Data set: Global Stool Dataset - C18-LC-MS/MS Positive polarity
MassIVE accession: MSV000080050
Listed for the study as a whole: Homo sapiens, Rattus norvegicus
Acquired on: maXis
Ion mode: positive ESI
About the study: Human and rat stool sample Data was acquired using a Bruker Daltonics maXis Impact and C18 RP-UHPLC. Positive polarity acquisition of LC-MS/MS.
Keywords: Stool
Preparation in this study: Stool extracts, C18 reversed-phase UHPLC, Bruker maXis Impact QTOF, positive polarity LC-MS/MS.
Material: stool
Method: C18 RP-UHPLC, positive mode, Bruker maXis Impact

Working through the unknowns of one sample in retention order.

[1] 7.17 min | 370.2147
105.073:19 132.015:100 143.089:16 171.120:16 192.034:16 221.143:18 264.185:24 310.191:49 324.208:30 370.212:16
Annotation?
Precursor loses CH2O2 to 324.208. No confident formula. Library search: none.

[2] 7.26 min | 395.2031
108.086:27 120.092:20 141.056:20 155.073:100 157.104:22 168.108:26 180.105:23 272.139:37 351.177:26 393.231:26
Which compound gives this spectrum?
No confident formula. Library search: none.

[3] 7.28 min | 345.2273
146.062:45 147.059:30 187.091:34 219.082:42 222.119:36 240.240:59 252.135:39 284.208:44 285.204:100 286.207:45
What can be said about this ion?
Precursor loses C2H4O2 to 285.204. No confident formula. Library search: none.

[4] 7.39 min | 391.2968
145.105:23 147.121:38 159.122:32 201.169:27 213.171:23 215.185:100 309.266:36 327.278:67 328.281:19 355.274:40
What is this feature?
Tentative composition C23H39N2O3+. This ion alone may not settle the call. Much of the strong signal is not assigned to this ion.

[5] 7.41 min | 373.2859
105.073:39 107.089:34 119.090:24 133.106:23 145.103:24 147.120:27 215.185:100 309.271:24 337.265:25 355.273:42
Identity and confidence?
Tentative composition C23H37N2O2+. A better scan would help confirm this. Much of the strong signal is not assigned to this ion.

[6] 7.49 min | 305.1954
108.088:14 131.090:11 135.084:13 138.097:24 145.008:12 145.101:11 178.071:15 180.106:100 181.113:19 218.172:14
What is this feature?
Fragments with one fitting formula: 145.101 C11H13+. No confident formula. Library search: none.

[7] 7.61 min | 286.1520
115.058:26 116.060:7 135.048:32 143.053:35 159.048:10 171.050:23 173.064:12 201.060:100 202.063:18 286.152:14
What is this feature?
Tentative composition C16H20N3O2+. A better scan would help confirm this. Much of the strong signal is not assigned to this ion.

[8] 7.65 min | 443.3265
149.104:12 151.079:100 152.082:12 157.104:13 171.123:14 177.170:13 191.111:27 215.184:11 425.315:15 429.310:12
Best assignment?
Precursor loses H2O to 425.315. No confident formula. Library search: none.

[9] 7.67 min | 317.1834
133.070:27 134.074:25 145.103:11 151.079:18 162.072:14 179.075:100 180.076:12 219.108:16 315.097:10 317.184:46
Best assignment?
Tentative composition C13H25N4O5+. The call may need more than this one scan. Much of the strong signal is not assigned to this ion.

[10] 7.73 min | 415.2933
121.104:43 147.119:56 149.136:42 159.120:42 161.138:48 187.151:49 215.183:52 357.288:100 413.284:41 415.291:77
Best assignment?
No confident formula. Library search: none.

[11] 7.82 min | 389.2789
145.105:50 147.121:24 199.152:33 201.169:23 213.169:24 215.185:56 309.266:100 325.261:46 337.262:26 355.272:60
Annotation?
Precursor loses CH2O2 + H2O to 325.261. No confident formula. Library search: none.

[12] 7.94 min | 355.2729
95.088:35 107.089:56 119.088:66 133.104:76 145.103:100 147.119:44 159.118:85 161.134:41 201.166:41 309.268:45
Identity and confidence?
Precursor loses CH2O2 to 309.268. Fragments with one fitting formula: 159.118 C12H15+. No confident formula. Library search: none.

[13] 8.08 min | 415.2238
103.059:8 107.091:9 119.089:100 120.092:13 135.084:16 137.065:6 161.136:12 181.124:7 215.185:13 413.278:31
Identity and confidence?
No confident formula. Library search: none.

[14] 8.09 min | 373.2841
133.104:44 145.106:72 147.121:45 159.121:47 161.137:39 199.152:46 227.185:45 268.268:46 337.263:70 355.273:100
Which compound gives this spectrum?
Tentative composition C23H37N2O2+. Much of the strong signal is not assigned to this ion.

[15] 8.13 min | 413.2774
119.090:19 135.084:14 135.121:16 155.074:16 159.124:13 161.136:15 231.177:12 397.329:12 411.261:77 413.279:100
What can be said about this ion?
No confident formula. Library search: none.
